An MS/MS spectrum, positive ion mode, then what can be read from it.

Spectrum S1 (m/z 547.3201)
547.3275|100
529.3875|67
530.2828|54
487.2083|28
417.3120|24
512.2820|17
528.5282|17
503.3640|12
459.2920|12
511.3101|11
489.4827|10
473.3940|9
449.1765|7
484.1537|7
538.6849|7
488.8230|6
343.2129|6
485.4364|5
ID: Losses from the precursor: H2O + NH3 to 512.2820. No formula scored well. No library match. Retention 4.8 min.

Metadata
Mass spectrometer: LTQ Velos ETD
Study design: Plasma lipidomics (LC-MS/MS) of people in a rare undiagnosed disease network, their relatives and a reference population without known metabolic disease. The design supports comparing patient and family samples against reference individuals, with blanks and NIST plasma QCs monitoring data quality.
Run type: blank
Method: LC-MS/MS lipidomics positive mode
Data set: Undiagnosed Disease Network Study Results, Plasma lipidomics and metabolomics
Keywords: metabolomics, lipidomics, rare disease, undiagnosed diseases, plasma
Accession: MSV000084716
